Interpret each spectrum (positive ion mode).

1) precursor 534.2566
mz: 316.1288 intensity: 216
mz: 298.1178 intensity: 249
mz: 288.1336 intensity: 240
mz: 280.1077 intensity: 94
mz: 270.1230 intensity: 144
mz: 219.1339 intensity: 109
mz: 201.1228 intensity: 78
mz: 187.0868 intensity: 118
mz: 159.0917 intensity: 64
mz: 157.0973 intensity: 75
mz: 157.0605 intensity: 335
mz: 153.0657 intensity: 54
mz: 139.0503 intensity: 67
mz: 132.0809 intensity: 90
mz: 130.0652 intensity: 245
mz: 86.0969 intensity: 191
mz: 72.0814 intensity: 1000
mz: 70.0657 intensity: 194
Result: Ion formula probably C25H36N5O8+. This ion alone may not settle the call. Eluted at 156 s.

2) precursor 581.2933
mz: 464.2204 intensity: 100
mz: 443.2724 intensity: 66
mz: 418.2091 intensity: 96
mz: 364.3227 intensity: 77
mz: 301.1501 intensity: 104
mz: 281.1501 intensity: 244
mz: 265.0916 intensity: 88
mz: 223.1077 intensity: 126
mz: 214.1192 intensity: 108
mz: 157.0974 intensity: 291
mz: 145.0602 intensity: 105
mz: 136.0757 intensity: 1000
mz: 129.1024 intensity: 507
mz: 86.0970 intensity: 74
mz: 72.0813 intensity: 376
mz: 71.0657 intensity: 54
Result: Small ions: 136.0757 C8H10NO+, 129.1024 C6H13N2O+, 72.0813 C4H10N+. Possible markers: 136.0757 (tyrosine immonium). Formula candidates: C26H41N6O9+, score 0.17. Eluted at 155 s.

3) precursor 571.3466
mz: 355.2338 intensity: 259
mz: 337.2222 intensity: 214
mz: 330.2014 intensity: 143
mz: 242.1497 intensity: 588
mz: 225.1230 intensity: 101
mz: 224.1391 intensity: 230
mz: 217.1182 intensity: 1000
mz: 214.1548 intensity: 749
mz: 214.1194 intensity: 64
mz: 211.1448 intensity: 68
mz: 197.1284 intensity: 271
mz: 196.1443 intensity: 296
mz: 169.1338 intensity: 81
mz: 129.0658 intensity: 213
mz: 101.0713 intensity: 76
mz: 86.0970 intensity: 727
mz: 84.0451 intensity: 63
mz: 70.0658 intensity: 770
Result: Small ions: 129.0658 C5H9N2O2+, 86.0970 C5H12N+, 70.0658 C4H8N+. Possible markers: 86.0970 (leucine or isoleucine immonium), 70.0658 (proline immonium). Eluted at 165 s.

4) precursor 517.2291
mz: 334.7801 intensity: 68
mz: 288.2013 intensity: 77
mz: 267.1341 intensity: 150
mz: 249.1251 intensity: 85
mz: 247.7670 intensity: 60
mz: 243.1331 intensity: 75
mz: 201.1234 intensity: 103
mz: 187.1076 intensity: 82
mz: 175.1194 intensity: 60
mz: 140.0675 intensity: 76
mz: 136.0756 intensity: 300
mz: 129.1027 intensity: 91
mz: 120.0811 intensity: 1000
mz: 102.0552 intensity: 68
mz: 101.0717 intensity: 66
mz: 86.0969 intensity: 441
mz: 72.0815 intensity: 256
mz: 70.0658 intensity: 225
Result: Likely formula C25H32N4O8 ([M+H]+, ion C25H33N4O8+). Eluted at 155 s.
Structure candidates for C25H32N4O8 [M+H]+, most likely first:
  CC(O)C(NC(=O)C(Cc1ccccc1)NC(=O)C(Cc1ccc(O)cc1)NC(=O)C(N)CO)C(=O)O (in silico) 7%
  CC(O)C(NC(=O)C(Cc1ccccc1)NC(=O)C(CO)NC(=O)C(N)Cc1ccc(O)cc1)C(=O)O (in silico) 5%
  other 88%

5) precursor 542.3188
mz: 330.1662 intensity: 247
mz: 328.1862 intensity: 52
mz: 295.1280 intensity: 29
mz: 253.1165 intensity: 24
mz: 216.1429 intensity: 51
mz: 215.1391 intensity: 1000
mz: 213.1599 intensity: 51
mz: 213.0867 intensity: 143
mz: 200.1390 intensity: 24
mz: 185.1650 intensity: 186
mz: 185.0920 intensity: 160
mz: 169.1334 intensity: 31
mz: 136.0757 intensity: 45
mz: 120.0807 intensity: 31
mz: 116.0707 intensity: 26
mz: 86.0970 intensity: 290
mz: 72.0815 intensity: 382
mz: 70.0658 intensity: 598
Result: [M+H]+ of C25H43N5O8; a weak lead is CC(C)CC(N)C(=O)NC(CC(=O)O)C(=O)NC(C(=O)N1CCCC1C(=O)NC(C(=O)O)C(C)C)C(C)C or something close to it. Likely class: Polypeptides. Eluted at 160 s.

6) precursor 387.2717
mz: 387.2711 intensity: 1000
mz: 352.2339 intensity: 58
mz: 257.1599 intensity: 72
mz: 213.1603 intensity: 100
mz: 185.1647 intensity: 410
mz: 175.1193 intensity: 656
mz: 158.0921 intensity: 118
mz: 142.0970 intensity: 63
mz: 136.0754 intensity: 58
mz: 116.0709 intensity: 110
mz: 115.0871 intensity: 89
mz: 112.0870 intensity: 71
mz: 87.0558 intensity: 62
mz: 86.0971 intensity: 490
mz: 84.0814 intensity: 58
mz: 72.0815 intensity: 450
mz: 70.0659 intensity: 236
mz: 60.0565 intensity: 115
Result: [M+H]+ of C17H34N6O4; a weak lead is VIR, CCC(C)C(NC(=O)C(N)C(C)C)C(=O)NC(CCCN=C(N)N)C(=O)O or something close to it. Eluted at 122 s.
Structure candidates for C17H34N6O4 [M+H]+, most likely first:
  VIR, CCC(C)C(NC(=O)C(N)C(C)C)C(=O)NC(CCCN=C(N)N)C(=O)O 18%
  valylleucylarginine, CC(C)CC(NC(=O)C(N)C(C)C)C(=O)NC(CCCN=C(N)N)C(=O)O 10%
  other 72%

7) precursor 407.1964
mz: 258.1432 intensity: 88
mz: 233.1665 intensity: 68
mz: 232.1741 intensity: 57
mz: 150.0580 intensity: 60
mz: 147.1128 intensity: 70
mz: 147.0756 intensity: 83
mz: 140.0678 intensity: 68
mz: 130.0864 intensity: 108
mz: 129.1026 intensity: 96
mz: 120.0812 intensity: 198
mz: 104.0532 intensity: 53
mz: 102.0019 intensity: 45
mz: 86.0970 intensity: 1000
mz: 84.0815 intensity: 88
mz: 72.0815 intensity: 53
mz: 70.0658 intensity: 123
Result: Small ions: 130.0864 C6H12NO2+, 120.0812 C8H10N+, 86.0970 C5H12N+. Possible markers: 120.0812 (phenylalanine immonium), 86.0970 (leucine or isoleucine immonium). Eluted at 124 s.

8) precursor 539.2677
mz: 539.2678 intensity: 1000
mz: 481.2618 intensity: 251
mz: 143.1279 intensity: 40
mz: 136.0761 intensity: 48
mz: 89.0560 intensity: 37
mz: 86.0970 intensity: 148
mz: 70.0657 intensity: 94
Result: Small ions: 136.0761 C8H10NO+, 86.0970 C5H12N+, 70.0657 C4H8N+. Possible markers: 136.0761 (tyrosine immonium), 86.0970 (leucine or isoleucine immonium), 70.0657 (proline immonium). Eluted at 174 s.

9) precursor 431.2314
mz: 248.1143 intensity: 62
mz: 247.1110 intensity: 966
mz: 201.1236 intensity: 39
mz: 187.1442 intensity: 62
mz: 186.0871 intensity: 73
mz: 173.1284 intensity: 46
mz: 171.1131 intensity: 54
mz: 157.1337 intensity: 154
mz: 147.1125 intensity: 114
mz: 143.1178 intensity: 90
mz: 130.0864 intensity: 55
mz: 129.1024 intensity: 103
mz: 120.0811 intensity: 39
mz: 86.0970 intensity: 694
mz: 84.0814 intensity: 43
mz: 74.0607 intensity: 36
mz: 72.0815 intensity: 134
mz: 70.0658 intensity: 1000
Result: Fragments: 247.1110 C10H19N2O3S+, 157.1337 C8H17N2O+, 147.1125 C6H15N2O2+, 86.0970 C5H12N+, 72.0815 C4H10N+, 70.0658 C4H8N+. [M+H]+ of C19H34N4O5S; a weak lead is CSCCC(NC(=O)C1CCCN1C(=O)C(CC(C)C)NC(=O)C(C)N)C(=O)O or something close to it. Likely class: Polypeptides. Eluted at 160 s.
Structure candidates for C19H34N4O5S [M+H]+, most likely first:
  CCC(C)C(NC(=O)C(C)N)C(=O)N1CCCC1C(=O)NC(CCSC)C(=O)O 26%
  CSCCC(NC(=O)C1CCCN1C(=O)C(CC(C)C)NC(=O)C(C)N)C(=O)O 16%
  other 58%

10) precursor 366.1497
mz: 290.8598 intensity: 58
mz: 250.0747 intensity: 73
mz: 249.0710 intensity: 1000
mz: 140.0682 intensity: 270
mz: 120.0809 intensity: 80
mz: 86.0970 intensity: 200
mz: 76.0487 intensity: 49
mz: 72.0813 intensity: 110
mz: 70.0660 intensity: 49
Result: Small ions: 120.0809 C8H10N+, 86.0970 C5H12N+, 72.0813 C4H10N+. Possible markers: 86.0970 (leucine or isoleucine immonium). Eluted at 112 s.

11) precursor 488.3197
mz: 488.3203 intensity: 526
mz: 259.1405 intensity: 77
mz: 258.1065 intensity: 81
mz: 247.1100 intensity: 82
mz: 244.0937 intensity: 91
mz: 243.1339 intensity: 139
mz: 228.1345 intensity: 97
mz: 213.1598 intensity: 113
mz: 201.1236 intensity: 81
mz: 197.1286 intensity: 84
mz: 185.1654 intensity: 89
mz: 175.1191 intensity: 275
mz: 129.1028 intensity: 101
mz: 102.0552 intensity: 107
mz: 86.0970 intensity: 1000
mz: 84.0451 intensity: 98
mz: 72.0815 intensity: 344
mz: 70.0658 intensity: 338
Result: Small ions: 102.0552 C4H8NO2+, 86.0970 C5H12N+, 70.0658 C4H8N+. Possible markers: 86.0970 (leucine or isoleucine immonium), 70.0658 (proline immonium). Eluted at 141 s.

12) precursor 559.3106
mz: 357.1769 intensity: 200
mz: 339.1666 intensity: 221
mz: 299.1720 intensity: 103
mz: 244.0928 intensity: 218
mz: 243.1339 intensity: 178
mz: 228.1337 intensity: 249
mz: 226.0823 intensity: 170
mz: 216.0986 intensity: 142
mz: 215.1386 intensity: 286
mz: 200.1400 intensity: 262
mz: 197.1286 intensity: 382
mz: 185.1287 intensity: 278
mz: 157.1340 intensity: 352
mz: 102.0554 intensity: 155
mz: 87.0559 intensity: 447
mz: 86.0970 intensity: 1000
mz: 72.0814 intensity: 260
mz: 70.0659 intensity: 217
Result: Small ions: 157.1340 C8H17N2O+, 87.0559 C3H7N2O+, 86.0970 C5H12N+. Possible markers: 86.0970 (leucine or isoleucine immonium). Eluted at 161 s.

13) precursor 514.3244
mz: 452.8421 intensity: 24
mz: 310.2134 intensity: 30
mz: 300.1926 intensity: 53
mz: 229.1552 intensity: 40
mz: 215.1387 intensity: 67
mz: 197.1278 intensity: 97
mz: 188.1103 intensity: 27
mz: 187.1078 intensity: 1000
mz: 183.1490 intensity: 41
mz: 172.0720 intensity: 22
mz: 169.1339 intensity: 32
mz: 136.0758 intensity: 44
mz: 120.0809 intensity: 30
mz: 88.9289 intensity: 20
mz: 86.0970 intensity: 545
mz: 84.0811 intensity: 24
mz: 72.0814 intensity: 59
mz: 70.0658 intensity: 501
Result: Fragment formulas: 187.1078 C8H15N2O3+, 86.0970 C5H12N+, 70.0658 C4H8N+. Ion formula probably C24H44N5O7+. Eluted at 175 s.

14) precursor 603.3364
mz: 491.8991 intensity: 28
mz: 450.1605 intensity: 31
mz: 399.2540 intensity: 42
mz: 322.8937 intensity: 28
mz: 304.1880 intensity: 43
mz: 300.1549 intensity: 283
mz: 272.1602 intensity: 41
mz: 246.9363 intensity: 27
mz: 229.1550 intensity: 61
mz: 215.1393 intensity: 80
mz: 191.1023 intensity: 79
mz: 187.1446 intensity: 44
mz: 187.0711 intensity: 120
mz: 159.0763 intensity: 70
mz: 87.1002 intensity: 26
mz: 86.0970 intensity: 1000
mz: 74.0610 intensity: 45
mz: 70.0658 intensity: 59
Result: Small ions: 159.0763 C6H11N2O3+, 86.0970 C5H12N+. Possible markers: 86.0970 (leucine or isoleucine immonium). Formula candidates: C29H48N4NaO8+, score 0.11. Eluted at 158 s.

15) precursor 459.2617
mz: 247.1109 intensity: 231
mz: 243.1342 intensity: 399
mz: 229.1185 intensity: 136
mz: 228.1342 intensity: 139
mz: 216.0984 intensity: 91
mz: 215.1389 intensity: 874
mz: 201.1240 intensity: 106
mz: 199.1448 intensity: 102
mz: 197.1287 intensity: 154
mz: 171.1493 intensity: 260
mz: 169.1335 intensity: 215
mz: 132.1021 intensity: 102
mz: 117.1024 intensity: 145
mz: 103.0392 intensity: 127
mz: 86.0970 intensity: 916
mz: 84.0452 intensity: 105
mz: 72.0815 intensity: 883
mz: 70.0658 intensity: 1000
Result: Small ions: 171.1493 C9H19N2O+, 86.0970 C5H12N+, 72.0815 C4H10N+. Possible markers: 86.0970 (leucine or isoleucine immonium). Eluted at 163 s.

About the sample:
Species: Rattus norvegicus
Acquired on: Q Exactive
Study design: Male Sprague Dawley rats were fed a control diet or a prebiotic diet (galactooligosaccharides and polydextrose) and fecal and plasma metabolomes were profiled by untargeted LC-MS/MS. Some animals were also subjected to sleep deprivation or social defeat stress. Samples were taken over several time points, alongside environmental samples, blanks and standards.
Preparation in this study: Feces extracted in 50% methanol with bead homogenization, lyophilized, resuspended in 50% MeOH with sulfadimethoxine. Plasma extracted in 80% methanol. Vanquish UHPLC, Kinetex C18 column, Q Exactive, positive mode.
Material: feces
Extract: methanol-water methanol-water (1:1)
Time: time point 3
Method: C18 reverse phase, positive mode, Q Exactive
Treatment: control diet
Latitude and longitude as deposited: 42.06 N, 87.67 W
Strain: Sprague Dawley
Sleep: sleep deprivation
Project: ONR Primary - Stool and Plasma
Accession: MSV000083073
